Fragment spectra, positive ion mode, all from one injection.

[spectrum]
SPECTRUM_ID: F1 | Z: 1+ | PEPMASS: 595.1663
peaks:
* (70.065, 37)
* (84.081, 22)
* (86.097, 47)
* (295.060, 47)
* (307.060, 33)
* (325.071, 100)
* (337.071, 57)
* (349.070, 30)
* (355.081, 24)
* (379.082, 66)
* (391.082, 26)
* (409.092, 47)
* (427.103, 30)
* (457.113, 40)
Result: Fragments with one fitting formula: 86.097 C5H12N+, 84.081 C5H10N+, 70.065 C4H8N+. Possible markers: 86.097 (leucine or isoleucine immonium), 84.081 (lysine or pipecolate immonium), 70.065 (proline immonium). Retention time: 2.5 min.

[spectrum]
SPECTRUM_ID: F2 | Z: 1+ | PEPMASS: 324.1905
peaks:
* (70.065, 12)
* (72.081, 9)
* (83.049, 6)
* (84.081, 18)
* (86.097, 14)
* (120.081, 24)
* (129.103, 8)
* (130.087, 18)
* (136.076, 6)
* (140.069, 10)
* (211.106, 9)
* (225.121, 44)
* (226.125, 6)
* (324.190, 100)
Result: Ion C14H27N3NaO4+, likely [M+Na]+ of C14H27N3O4; structure open. (p = 0.83). Retention time: 2.1 min.
Fragment ions: 70.065: C4H8N+; 72.081: C4H10N+; 83.049: C5H7O+; 84.081: C5H10N+; 86.097: C5H12N+; 120.081: C8H10N+; 129.103: C6H13N2O+; 130.087: C6H12NO2+; 136.076: C8H10NO+; 140.069: C5H11NNaO2+; 211.106: C8H16N2NaO3+; 225.121: C9H18N2NaO3+; 324.190: C14H27N3NaO4+ (precursor)

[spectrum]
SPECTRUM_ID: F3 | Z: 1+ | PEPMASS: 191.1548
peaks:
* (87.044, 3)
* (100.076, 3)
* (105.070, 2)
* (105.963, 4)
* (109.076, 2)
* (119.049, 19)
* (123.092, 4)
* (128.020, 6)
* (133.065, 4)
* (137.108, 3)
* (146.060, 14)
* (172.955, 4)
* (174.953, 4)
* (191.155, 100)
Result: Neutral losses: C5H8 to 123.092. Fragments with one fitting formula: 137.108 C8H13N2+, 123.092 C7H11N2+, 109.076 C6H9N2+, 105.070 C8H9+. Retention time: 1.8 min.

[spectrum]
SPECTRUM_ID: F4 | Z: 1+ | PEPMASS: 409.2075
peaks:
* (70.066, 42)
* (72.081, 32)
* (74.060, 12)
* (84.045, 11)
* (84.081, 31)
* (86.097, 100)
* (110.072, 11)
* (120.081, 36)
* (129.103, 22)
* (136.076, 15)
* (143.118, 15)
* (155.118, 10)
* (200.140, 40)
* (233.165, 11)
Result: [M+H]+ of C19H28N4O6; a weak lead is Asn-Ile-Tyr, CCC(C)C(NC(=O)C(N)CC(N)=O)C(=O)NC(Cc1ccc(O)cc1)C(=O)O or something close to it. Class: Polypeptides. (p = 0.52). Retention time: 2.2 min.
Fragment ions: 70.066: C4H8N+; 72.081: C4H10N+; 74.060: C3H8NO+; 84.045: C4H6NO+; 84.081: C5H10N+; 86.097: C5H12N+; 110.072: C5H8N3+; 120.081: C8H10N+; 129.103: C6H13N2O+; 136.076: C8H10NO+; 143.118: C7H15N2O+; 155.118: C8H15N2O+; 200.140: C9H18N3O2+; 233.165: C14H21N2O+
Possible structures for C19H28N4O6 [M+H]+ (probability): Asn-Ile-Tyr, CCC(C)C(NC(=O)C(N)CC(N)=O)C(=O)NC(Cc1ccc(O)cc1)C(=O)O: 0.17; Asn-Leu-Tyr, CC(C)CC(NC(=O)C(N)CC(N)=O)C(=O)NC(Cc1ccc(O)cc1)C(=O)O: 0.04; Ile-Asn-Tyr, CCC(C)C(N)C(=O)NC(CC(N)=O)C(=O)NC(Cc1ccc(O)cc1)C(=O)O: 0.04; something else: 0.75

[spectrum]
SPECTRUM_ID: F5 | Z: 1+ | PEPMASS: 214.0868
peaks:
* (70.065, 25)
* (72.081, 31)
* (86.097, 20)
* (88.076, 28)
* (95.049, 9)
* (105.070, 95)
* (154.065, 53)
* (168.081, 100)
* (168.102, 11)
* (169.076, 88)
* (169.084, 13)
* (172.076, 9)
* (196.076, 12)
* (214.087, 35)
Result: Best ion formula, uncertain: C13H12NO2+. (p = 0.55). Retention time: 2.1 min.
Fragment ions: 95.049: C6H7O+; 105.070: C8H9+; 154.065: C11H8N+; 168.081: C12H10N+; 172.076: C11H10NO+; 196.076: C13H10NO+; 214.087: C13H12NO2+ (precursor)

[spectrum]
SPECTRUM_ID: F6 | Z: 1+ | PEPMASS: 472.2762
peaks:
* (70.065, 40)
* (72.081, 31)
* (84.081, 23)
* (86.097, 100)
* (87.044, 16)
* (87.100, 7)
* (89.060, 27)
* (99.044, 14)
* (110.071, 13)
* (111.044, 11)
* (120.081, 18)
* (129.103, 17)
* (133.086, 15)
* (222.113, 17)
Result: Best ion formula, uncertain: C21H38N5O7+. A better scan would help confirm this. (p = 0.67). Retention time: 2.5 min.
Fragment ions: 70.065: C4H8N+; 72.081: C4H10N+; 84.081: C5H10N+; 86.097: C5H12N+; 87.044: C4H7O2+; 89.060: C4H9O2+; 99.044: C5H7O2+; 110.071: C5H8N3+; 111.044: C6H7O2+; 120.081: C8H10N+; 129.103: C6H13N2O+; 133.086: C6H13O3+; 222.113: C12H16NO3+

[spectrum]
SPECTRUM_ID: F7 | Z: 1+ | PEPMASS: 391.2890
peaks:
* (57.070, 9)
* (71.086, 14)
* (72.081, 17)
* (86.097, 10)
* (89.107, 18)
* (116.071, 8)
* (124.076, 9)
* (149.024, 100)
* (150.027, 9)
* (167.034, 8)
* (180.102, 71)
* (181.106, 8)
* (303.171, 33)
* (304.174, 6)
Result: Fragments with one fitting formula: 124.076 C7H10NO+, 116.071 C5H10NO2+, 89.107 C4H13N2+, 86.097 C5H12N+, 72.081 C4H10N+, 71.086 C5H11+, 57.070 C4H9+. Retention time: 2.6 min.

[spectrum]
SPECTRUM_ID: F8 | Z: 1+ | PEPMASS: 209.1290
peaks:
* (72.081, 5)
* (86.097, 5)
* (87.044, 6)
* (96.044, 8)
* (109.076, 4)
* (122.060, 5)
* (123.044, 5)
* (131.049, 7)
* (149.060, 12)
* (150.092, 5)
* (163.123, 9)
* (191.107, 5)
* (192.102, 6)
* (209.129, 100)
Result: Best ion formula, uncertain: C11H17N2O2+. (p = 0.79). Retention time: 1.7 min.
Fragment ions: 72.081: C4H10N+; 86.097: C5H12N+; 87.044: C4H7O2+; 96.044: C5H6NO+; 109.076: C6H9N2+; 122.060: C7H8NO+; 123.044: C7H7O2+; 131.049: C9H7O+; 149.060: C9H9O2+; 150.092: C9H12NO+; 163.123: C10H15N2+; 192.102: C11H14NO2+; 209.129: C11H17N2O2+ (precursor)

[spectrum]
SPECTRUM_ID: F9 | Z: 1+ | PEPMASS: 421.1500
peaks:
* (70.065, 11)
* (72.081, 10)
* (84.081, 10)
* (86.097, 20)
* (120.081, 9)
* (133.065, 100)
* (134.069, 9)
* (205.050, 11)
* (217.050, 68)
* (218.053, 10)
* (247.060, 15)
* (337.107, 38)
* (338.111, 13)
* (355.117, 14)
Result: Fragments with one fitting formula: 120.081 C8H10N+, 86.097 C5H12N+, 84.081 C5H10N+, 72.081 C4H10N+, 70.065 C4H8N+. Possible markers: 86.097 (leucine or isoleucine immonium). Retention time: 2.5 min.

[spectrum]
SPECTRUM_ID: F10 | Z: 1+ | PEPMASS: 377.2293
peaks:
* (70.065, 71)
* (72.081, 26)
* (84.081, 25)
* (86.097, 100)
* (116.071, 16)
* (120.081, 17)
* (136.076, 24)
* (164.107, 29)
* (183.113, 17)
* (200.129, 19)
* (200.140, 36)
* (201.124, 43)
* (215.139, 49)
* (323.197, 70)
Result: Best ion formula, uncertain: C17H33N2O7+. (p = 0.72). Retention time: 2.2 min.
Fragment ions: 70.065: C4H8N+; 72.081: C4H10N+; 84.081: C5H10N+; 86.097: C5H12N+; 116.071: C5H10NO2+; 120.081: C8H10N+; 136.076: C8H10NO+; 164.107: C10H14NO+; 183.113: C9H15N2O2+; 200.129: C10H18NO3+; 201.124: C9H17N2O3+; 215.139: C10H19N2O3+; 323.197: C17H27N2O4+

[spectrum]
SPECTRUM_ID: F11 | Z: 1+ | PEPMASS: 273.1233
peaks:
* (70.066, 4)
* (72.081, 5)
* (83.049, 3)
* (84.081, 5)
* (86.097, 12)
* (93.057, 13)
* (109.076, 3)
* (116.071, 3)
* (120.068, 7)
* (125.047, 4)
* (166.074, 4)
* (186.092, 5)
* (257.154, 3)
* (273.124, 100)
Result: Best ion formula, uncertain: C15H17N2O3+. (p = 0.55). Retention time: 1.8 min.
Fragment ions: 70.066: C4H8N+; 72.081: C4H10N+; 83.049: C5H7O+; 84.081: C5H10N+; 86.097: C5H12N+; 93.057: C6H7N+•; 109.076: C6H9N2+; 116.071: C5H10NO2+; 120.068: C7H8N2+•; 125.047: C6H7NO2+•; 166.074: C8H10N2O2+•; 186.092: C12H12NO+; 273.124: C15H17N2O3+ (precursor)

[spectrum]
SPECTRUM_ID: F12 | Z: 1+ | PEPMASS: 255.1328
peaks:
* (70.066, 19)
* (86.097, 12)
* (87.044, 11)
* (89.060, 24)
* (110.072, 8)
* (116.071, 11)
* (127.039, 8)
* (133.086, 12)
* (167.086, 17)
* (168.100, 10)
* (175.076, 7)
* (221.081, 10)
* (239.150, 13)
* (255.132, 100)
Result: Ion C10H20N2NaO4+, likely [M+Na]+ of C10H20N2O4; structure open. Class: Carboxylic acids and derivatives. Another ion of the same compound would help confirm this. (p = 0.86). Retention time: 1.8 min.
Fragment ions: 70.066: C4H8N+; 86.097: C5H12N+; 87.044: C4H7O2+; 89.060: C4H9O2+; 116.071: C5H10NO2+; 127.039: C6H7O3+; 133.086: C6H13O3+; 168.100: C7H15NNaO2+; 255.132: C10H20N2NaO4+ (precursor)

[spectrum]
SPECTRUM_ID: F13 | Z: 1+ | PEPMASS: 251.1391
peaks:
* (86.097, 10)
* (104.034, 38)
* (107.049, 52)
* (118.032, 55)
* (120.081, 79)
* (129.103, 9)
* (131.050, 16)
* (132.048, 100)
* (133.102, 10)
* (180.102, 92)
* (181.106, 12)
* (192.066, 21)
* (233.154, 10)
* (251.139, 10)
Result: Ion C13H19N2O3+, likely [M+H]+ of C13H18N2O3; structure open. Class: Carboxylic acids and derivatives. A better scan would help confirm this. (p = 0.81). Retention time: 2.4 min.
Fragment ions: 86.097: C5H12N+; 104.034: C3H6NO3+; 107.049: C7H7O+; 120.081: C8H10N+; 129.103: C6H13N2O+; 131.050: C9H7O+; 133.102: C10H13+; 180.102: C10H14NO2+; 192.066: C10H10NO3+; 251.139: C13H19N2O3+ (precursor)
Possible structures for C13H18N2O3 [M+H]+ (probability): COC(=O)C(Cc1ccccc1)NC(=O)C(C)N: 0.50; something else: 0.50

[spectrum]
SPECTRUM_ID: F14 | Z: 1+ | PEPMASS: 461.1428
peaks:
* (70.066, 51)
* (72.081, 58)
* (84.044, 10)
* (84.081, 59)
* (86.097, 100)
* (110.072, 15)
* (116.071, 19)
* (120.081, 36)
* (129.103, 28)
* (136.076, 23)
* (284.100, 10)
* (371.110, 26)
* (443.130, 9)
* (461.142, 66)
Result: Formula candidates: C19H21N6O8+ (94% of fragment height). Fragments with one fitting formula: 136.076 C8H10NO+, 129.103 C6H13N2O+, 120.081 C8H10N+, 116.071 C5H10NO2+, 110.072 C5H8N3+, 86.097 C5H12N+, 84.081 C5H10N+, 84.044 C4H6NO+, 72.081 C4H10N+, 70.066 C4H8N+. Possible markers: 136.076 (tyrosine immonium), 120.081 (phenylalanine immonium), 110.072 (histidine immonium). Retention time: 2.6 min.

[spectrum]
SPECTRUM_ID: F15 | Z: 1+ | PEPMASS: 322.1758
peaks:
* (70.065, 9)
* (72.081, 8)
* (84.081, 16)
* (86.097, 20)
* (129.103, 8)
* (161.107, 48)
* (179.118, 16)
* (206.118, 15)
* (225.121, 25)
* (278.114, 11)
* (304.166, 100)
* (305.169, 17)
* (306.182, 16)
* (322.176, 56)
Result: Best ion formula, uncertain: C16H24N3O4+. Another ion of the same compound would help confirm this. (p = 0.51). Retention time: 2.0 min.
Fragment ions: 70.065: C4H8N+; 72.081: C4H10N+; 84.081: C5H10N+; 86.097: C5H12N+; 129.103: C6H13N2O+; 161.107: C10H13N2+; 179.118: C10H15N2O+; 206.118: C12H16NO2+; 278.114: C13H16N3O4+; 304.166: C16H22N3O3+; 322.176: C16H24N3O4+ (precursor)

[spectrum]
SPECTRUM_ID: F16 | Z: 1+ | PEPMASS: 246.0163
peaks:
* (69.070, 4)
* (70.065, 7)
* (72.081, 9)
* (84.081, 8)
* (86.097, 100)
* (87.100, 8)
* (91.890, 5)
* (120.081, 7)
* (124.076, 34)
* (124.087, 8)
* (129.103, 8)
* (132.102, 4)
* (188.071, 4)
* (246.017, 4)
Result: Best ion formula, uncertain: C10H9KNO4+. Another ion of the same compound would help confirm this. Some main peaks are unassigned, so the spectrum may be mixed. Retention time: 1.9 min.

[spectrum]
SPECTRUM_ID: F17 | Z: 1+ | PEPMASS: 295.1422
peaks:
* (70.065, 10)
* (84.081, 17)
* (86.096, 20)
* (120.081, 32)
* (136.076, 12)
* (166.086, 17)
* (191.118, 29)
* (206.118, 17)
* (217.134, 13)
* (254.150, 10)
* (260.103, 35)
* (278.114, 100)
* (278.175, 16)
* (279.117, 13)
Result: Fragments with one fitting formula: 136.076 C8H10NO+, 120.081 C8H10N+, 86.096 C5H12N+, 84.081 C5H10N+, 70.065 C4H8N+. Possible markers: 120.081 (phenylalanine immonium), 86.096 (leucine or isoleucine immonium), 84.081 (lysine or pipecolate immonium). Retention time: 1.8 min.

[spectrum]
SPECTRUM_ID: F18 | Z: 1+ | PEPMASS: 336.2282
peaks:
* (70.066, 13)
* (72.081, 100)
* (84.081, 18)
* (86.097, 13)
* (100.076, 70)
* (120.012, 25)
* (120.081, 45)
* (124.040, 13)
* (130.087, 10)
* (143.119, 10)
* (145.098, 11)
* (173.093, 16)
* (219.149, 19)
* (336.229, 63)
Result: Best ion formula, uncertain: C18H30N3O3+. (p = 0.88). Retention time: 1.7 min.
Fragment ions: 70.066: C4H8N+; 72.081: C4H10N+; 84.081: C5H10N+; 86.097: C5H12N+; 100.076: C5H10NO+; 120.081: C8H10N+; 124.040: C6H6NO2+; 130.087: C6H12NO2+; 143.119: C7H15N2O+; 145.098: C6H13N2O2+; 173.093: C7H13N2O3+; 219.149: C13H19N2O+; 336.229: C18H30N3O3+ (precursor)

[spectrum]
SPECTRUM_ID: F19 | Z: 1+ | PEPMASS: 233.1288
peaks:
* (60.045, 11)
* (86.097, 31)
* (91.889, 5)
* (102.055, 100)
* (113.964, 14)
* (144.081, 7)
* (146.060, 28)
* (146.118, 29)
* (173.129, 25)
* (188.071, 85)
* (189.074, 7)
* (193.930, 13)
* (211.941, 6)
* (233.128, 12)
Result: Ion C13H17N2O2+, likely [M+H]+ of C13H16N2O2; structure open. Class: Indoles and derivatives. (p = 0.84). Retention time: 1.6 min.
Fragment ions: 60.045: C2H6NO+; 86.097: C5H12N+; 102.055: C4H8NO2+; 144.081: C10H10N+; 146.060: C9H8NO+; 188.071: C11H10NO2+; 233.128: C13H17N2O2+ (precursor)
Possible structures for C13H16N2O2 [M+H]+ (probability): 2-(dimethylamino)-3-(1H-indol-3-yl)propanoic acid, CN(C)C(Cc1c[nH]c2ccccc12)C(=O)O: 0.24; something else: 0.76

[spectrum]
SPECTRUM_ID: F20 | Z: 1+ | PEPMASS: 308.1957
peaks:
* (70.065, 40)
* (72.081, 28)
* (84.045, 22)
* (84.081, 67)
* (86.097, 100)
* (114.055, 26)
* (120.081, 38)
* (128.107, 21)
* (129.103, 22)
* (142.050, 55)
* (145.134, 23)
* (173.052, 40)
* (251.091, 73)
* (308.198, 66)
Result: Fragments with one fitting formula: 145.134 C7H17N2O+, 142.050 C6H8NO3+, 129.103 C6H13N2O+, 128.107 C7H14NO+, 120.081 C8H10N+, 114.055 C5H8NO2+, 86.097 C5H12N+, 84.081 C5H10N+, 84.045 C4H6NO+, 72.081 C4H10N+, 70.065 C4H8N+. Possible markers: 120.081 (phenylalanine immonium), 86.097 (leucine or isoleucine immonium), 84.081 (lysine or pipecolate immonium). Retention time: 2.3 min.

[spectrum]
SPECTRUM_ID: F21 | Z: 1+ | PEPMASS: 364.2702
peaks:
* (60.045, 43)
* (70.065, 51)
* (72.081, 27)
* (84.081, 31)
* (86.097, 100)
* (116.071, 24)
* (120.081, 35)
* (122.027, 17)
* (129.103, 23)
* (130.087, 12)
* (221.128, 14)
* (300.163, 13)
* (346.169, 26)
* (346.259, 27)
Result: Formula candidates: C18H38NO6+ (67% of fragment height). Assuming C18H38NO6+: peaks explained: 346.259 C18H36NO5+, 130.087 C6H12NO2+, 120.081 C8H10N+, 116.071 C5H10NO2+, 86.097 C5H12N+, 84.081 C5H10N+, 72.081 C4H10N+, 70.065 C4H8N+, 60.045 C2H6NO+. Neutral losses: H2O to 346.259. Retention time: 2.2 min.

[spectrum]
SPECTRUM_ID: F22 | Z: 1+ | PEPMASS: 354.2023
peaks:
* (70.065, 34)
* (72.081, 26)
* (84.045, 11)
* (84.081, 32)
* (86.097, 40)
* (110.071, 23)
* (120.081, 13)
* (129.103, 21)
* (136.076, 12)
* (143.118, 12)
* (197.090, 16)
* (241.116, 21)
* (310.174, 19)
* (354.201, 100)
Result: Formula candidates: C17H28N3O5+ (72% of fragment height). Top candidate: [M+H]+ of C17H27N3O5. Assuming C17H28N3O5+: assigned ions: 143.118 C7H15N2O+, 136.076 C8H10NO+, 129.103 C6H13N2O+, 120.081 C8H10N+, 110.071 C5H8N3+, 86.097 C5H12N+, 84.081 C5H10N+, 84.045 C4H6NO+, 72.081 C4H10N+, 70.065 C4H8N+. Retention time: 2.1 min.

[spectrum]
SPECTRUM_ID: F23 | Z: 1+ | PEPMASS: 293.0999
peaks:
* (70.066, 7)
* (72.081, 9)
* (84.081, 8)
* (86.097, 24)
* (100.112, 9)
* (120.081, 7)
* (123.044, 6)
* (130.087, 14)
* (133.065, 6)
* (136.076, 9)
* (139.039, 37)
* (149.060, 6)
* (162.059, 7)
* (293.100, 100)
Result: Formula candidates: C11H21N2O3S2+ (89% of fragment height). Fragments with one fitting formula: 139.039 C7H7O3+, 136.076 C8H10NO+, 130.087 C6H12NO2+, 123.044 C7H7O2+, 120.081 C8H10N+, 100.112 C6H14N+, 86.097 C5H12N+, 84.081 C5H10N+, 72.081 C4H10N+, 70.066 C4H8N+. Possible markers: 136.076 (tyrosine immonium), 120.081 (phenylalanine immonium), 86.097 (leucine or isoleucine immonium). Retention time: 2.5 min.

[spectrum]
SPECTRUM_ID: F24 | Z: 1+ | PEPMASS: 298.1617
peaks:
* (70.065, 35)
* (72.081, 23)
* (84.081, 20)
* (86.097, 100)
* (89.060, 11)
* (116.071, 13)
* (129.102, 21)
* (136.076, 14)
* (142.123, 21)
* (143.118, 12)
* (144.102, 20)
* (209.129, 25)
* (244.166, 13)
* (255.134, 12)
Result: Fragments with one fitting formula: 144.102 C7H14NO2+, 142.123 C8H16NO+, 129.102 C6H13N2O+, 116.071 C5H10NO2+, 89.060 C4H9O2+, 86.097 C5H12N+, 84.081 C5H10N+, 72.081 C4H10N+, 70.065 C4H8N+. Possible markers: 84.081 (lysine or pipecolate immonium), 70.065 (proline immonium). Retention time: 2.3 min.

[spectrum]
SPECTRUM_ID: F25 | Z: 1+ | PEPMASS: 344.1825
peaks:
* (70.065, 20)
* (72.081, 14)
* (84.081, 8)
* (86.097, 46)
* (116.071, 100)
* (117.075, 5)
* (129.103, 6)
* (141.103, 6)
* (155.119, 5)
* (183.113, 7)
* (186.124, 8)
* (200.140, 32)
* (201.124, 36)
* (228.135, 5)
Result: [M+H]+ of C15H25N3O6; a weak lead is Asp-Ile-Pro, CCC(C)C(NC(=O)C(N)CC(=O)O)C(=O)N1CCCC1C(=O)O or something close to it. Class: Carboxylic acids and derivatives. (p = 0.55). Retention time: 1.9 min.
Fragment ions: 70.065: C4H8N+; 72.081: C4H10N+; 84.081: C5H10N+; 86.097: C5H12N+; 116.071: C5H10NO2+; 129.103: C6H13N2O+; 141.103: C7H13N2O+; 155.119: C8H15N2O+; 183.113: C9H15N2O2+; 186.124: C8H16N3O2+; 200.140: C9H18N3O2+; 201.124: C9H17N2O3+; 228.135: C10H18N3O3+
Possible structures for C15H25N3O6 [M+H]+ (probability): Asp-Ile-Pro, CCC(C)C(NC(=O)C(N)CC(=O)O)C(=O)N1CCCC1C(=O)O: 0.55; Asp-Leu-Pro, CC(C)CC(NC(=O)C(N)CC(=O)O)C(=O)N1CCCC1C(=O)O: 0.05; something else: 0.40

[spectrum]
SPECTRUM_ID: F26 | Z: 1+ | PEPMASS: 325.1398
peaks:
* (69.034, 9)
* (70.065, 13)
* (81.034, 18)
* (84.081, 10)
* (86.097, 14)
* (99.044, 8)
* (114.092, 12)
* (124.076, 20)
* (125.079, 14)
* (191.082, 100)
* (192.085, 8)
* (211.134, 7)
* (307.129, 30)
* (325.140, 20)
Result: [M+H]+ of C15H20N2O6, probably Quinoxalinedione + 2Methyl +, Cc1cc2[nH]c(=O)c(=O)n(CC(O)C(O)C(O)CO)c2cc1C. Class: Diazanaphthalenes. (p = 0.70). Retention time: 2.4 min.
Fragment ions: 69.034: C4H5O+; 70.065: C4H8N+; 81.034: C5H5O+; 84.081: C5H10N+; 86.097: C5H12N+; 99.044: C5H7O2+; 114.092: C6H12NO+; 124.076: C7H10NO+; 191.082: C10H11N2O2+; 211.134: C12H19O3+; 307.129: C15H19N2O5+; 325.140: C15H21N2O6+ (precursor)
Possible structures for C15H20N2O6 [M+H]+ (probability): Quinoxalinedione + 2Methyl +, Cc1cc2[nH]c(=O)c(=O)n(CC(O)C(O)C(O)CO)c2cc1C: 0.70; something else: 0.30

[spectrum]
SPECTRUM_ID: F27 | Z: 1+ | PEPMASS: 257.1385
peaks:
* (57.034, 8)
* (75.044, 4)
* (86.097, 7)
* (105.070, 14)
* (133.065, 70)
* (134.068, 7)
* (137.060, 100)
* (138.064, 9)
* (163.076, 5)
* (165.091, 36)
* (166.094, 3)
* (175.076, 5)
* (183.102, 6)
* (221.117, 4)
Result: Tentatively 2-[4-(3-Hydroxypropyl)-2-methoxyphenoxy]-1,3-propanediol, COc1cc(CCCO)ccc1OC(CO)CO (C13H20O5, [M+H]+). (p = 0.63). Retention time: 2.4 min.
Fragment ions: 57.034: C3H5O+; 105.070: C8H9+; 133.065: C9H9O+; 137.060: C8H9O2+; 163.076: C10H11O2+; 165.091: C10H13O2+; 175.076: C11H11O2+; 183.102: C10H15O3+
Possible structures for C13H20O5 [M+H]+ (probability): 2-[4-(3-Hydroxypropyl)-2-methoxyphenoxy]-1,3-propanediol, COc1cc(CCCO)ccc1OC(CO)CO: 0.63; something else: 0.37

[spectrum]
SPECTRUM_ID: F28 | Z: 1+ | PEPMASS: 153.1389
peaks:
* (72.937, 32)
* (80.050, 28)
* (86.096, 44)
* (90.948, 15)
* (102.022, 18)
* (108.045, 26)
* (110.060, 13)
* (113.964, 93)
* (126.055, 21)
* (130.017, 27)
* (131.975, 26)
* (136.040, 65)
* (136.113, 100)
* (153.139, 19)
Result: Composition C9H17N2+; not identified further. May be an in-source fragment. Some main peaks are unassigned, so the spectrum may be mixed. Retention time: 2.1 min.

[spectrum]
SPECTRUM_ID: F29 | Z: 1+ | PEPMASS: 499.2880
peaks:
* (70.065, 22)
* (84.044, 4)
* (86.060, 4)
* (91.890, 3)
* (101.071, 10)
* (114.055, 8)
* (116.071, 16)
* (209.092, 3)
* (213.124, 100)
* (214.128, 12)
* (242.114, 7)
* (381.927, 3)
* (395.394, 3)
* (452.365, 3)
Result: Best ion formula, uncertain: C22H39N6O7+. Another ion of the same compound would help confirm this. (p = 0.71). Retention time: 1.7 min.
Fragment ions: 70.065: C4H8N+; 86.060: C4H8NO+; 101.071: C4H9N2O+; 114.055: C5H8NO2+; 116.071: C5H10NO2+; 213.124: C10H17N2O3+; 242.114: C10H16N3O4+

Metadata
Species: Homo sapiens
Instrument: Q Exactive
Preparation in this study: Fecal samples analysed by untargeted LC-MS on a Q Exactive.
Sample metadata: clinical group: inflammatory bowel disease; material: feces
Project: IBD Stool Samples Metabolomics
MassIVE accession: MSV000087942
